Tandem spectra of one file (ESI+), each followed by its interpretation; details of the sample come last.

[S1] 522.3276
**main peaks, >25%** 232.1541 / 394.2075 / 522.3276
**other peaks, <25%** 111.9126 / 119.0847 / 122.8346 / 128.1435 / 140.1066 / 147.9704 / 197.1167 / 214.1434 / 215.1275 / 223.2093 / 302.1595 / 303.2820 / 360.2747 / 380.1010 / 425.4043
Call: Ion C25H48NO10+, likely [M+H]+ of C25H47NO10; structure open. Class: Fatty Acyls. Estimated probability 0.84. Retention 306 s.

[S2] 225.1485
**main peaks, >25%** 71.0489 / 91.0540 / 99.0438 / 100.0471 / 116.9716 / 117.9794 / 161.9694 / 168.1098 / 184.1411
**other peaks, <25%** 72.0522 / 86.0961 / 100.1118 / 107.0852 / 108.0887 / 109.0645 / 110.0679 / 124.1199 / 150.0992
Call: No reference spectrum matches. No confident formula. Small ions: 107.0852 C8H11+, 99.0438 C5H7O2+, 91.0540 C7H7+, 86.0961 C5H12N+, 71.0489 C4H7O+. Commonly read as 91.0540 (benzyl or tropylium), 86.0961 (leucine or isoleucine immonium), though other structures fit. Retention 307 s.

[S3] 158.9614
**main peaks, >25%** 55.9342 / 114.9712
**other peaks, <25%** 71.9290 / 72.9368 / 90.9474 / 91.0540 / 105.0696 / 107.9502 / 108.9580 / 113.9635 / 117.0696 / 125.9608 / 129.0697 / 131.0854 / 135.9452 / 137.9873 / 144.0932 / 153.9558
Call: Likely inorganic or metal-containing ion. Estimated probability 0.80. Retention 307 s.

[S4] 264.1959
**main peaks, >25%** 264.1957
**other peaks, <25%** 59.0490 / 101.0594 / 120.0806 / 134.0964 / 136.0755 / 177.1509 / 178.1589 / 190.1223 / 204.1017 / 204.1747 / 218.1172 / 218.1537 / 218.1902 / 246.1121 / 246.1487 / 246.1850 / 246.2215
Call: Ion C16H26NO2+, likely [M+H]+ of C16H25NO2; structure open. Estimated probability 0.80. Retention 310 s.

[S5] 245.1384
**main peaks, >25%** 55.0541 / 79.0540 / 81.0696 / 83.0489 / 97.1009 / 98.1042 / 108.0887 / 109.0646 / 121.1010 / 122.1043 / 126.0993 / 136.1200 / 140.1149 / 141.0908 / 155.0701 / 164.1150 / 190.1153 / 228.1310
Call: Composition C12H21O5+; not identified further. A better scan would help confirm this. Estimated probability 0.98. Retention 312 s.

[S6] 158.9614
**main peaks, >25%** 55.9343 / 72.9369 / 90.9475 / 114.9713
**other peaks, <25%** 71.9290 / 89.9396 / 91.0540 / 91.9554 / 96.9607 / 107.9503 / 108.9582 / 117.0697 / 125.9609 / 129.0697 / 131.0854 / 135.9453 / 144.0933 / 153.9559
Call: Likely inorganic or metal-containing ion. Estimated probability 0.80. Retention 316 s.

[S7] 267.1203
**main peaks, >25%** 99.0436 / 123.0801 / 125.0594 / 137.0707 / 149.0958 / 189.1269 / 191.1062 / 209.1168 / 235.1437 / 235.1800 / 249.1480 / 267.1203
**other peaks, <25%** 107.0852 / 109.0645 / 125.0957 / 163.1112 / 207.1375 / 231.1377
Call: Ion C12H20NaO5+, likely [M+Na]+ of C12H20O5; structure open. Estimated probability 0.84. Retention 317 s.

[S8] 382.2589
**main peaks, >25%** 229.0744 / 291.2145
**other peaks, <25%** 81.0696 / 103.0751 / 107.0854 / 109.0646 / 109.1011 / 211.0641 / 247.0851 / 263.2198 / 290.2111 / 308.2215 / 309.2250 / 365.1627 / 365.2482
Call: Best ion formula, uncertain: C21H36NO5+. Retention 318 s.

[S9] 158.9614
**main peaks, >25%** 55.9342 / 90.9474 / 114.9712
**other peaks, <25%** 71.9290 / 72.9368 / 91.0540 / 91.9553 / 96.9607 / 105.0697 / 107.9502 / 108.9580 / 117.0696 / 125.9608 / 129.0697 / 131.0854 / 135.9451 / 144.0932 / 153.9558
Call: Likely inorganic or metal-containing ion. Estimated probability 0.80. Retention 323 s.

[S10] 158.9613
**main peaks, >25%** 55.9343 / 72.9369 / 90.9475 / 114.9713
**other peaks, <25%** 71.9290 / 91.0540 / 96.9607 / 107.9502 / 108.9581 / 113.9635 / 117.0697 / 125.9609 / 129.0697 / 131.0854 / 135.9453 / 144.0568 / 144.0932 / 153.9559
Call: Likely inorganic or metal-containing ion. Estimated probability 0.80. Retention 330 s.

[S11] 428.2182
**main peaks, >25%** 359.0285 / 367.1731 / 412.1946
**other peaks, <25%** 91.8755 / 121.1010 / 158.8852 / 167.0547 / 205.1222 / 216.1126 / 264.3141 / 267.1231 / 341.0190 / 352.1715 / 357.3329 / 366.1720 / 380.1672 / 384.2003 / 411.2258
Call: Composition C23H30N3O5+; not identified further. A better scan would help confirm this. Some main peaks are unassigned, so the spectrum may be mixed. Retention 334 s.

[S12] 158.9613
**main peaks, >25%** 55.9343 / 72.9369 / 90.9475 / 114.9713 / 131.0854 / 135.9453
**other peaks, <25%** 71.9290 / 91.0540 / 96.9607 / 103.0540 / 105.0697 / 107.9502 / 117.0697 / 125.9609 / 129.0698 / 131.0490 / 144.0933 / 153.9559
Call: Likely inorganic or metal-containing ion. Estimated probability 0.80. Retention 336 s.

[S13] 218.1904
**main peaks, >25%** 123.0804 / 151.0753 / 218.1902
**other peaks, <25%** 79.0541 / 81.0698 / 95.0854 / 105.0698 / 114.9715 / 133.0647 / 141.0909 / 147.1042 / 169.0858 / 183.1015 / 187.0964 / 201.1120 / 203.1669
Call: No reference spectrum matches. No confident formula. Small ions: 105.0698 C8H9+, 95.0854 C7H11+, 81.0698 C6H9+, 79.0541 C6H7+. Retention 344 s.

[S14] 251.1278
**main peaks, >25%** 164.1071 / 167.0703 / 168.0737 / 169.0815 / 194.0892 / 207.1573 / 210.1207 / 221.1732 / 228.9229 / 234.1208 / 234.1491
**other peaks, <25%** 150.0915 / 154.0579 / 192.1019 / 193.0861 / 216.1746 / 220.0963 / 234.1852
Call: Ion C14H19O4+, likely [M+H]+ of C14H18O4; structure open. Some main peaks are unassigned, so the spectrum may be mixed. Retention 346 s.

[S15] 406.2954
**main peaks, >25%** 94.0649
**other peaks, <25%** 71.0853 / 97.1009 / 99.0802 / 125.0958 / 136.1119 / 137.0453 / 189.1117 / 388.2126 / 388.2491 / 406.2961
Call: Best ion formula, uncertain: C24H40NO4+. Estimated probability 0.80. Retention 348 s.

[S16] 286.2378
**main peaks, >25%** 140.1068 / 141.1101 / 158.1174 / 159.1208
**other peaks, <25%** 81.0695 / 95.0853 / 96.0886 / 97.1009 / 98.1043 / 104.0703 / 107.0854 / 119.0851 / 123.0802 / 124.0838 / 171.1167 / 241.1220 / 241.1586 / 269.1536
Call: Composition C16H32NO3+; not identified further. A better scan would help confirm this. Estimated probability 0.97. Retention 348 s.

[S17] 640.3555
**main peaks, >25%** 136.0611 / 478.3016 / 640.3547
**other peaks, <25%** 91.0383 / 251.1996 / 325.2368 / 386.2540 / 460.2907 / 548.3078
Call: Best ion formula, uncertain: C30H50N5O10+. Estimated probability 0.51. Retention 352 s.

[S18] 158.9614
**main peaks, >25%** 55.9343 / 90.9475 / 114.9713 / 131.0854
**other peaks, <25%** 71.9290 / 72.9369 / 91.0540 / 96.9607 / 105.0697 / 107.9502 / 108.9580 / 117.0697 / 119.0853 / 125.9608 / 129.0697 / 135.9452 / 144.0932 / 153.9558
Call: Likely inorganic or metal-containing ion. Estimated probability 0.80. Retention 352 s.

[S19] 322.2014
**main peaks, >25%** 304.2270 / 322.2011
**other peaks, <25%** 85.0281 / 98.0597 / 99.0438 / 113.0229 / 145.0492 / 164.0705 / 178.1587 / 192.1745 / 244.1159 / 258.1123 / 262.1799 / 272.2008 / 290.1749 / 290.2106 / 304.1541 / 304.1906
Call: Ion C18H28NO4+, likely [M+H]+ of C18H27NO4; structure open. A better scan would help confirm this. Estimated probability 0.75. Retention 354 s.

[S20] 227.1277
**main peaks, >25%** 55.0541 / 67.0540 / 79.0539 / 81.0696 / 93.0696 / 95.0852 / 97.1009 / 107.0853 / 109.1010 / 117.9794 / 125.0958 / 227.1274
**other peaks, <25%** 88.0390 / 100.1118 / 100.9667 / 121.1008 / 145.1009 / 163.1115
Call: Main product ions: 125.0958 C8H13O+, 107.0853 C8H11+, 97.1009 C7H13+, 55.0541 C4H7+. Ion C12H19O4+, likely [M+H]+ of C12H18O4; structure open. Estimated probability 0.84. Retention 358 s.
Chance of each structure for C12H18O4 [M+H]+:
C#CCOC(=O)CCCCCCCC(=O)O (in silico) 15%
other 85%

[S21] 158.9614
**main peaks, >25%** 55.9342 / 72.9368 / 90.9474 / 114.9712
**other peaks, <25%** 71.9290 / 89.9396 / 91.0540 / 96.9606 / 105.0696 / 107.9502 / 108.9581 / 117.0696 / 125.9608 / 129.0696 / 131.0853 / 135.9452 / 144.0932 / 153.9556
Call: Likely inorganic or metal-containing ion. Estimated probability 0.80. Retention 359 s.

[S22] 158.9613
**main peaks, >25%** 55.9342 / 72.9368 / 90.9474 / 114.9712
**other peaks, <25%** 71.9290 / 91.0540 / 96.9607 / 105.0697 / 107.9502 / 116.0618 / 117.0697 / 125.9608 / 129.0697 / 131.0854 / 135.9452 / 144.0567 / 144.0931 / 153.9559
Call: Likely inorganic or metal-containing ion. Estimated probability 0.80. Retention 365 s.

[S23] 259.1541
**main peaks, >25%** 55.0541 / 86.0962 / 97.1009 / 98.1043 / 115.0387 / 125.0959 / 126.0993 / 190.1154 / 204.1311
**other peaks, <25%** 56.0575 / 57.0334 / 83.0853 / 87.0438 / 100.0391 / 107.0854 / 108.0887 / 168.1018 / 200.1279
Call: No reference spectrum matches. No confident formula. Losses from the precursor: C6H10O5 to 97.1009. Small ions: 125.0959 C8H13O+, 115.0387 C5H7O3+, 97.1009 C7H13+, 86.0962 C5H12N+, 55.0541 C4H7+. Commonly read as 86.0962 (leucine or isoleucine immonium), though other structures fit. Retention 368 s.

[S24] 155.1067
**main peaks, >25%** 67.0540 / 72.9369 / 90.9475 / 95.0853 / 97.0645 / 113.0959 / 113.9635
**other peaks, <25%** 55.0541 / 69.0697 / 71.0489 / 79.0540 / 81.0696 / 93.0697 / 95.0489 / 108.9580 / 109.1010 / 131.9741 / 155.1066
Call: Ion C9H15O2+, likely [M+H]+ of C9H14O2; structure open. Estimated probability 0.83. Retention 371 s.
Chance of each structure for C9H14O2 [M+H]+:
non-7-ene-2,4-dione, CC=CCCC(=O)CC(C)=O 19%
4-methyloct-3-ene-2,7-dione, CC(=O)C=C(C)CCC(C)=O 11%
3-ethylideneheptane-2,6-dione, CC=C(CCC(C)=O)C(C)=O 8%
other 62%

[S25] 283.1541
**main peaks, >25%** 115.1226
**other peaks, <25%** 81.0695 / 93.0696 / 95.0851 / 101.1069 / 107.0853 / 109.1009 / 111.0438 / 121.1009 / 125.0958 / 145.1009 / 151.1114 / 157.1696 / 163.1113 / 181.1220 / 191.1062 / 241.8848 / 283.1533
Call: Best ion formula, uncertain: C15H23O5+. Some main peaks are unassigned, so the spectrum may be mixed. Retention 374 s.

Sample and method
Acquired on: Orbitrap Fusion Lumos
Study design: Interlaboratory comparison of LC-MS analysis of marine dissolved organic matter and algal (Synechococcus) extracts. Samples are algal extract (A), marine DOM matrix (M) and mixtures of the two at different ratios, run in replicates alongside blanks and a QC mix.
This injection: material: algal extract; method: positive mode, MS2, Orbitrap Fusion Lumos
Dataset: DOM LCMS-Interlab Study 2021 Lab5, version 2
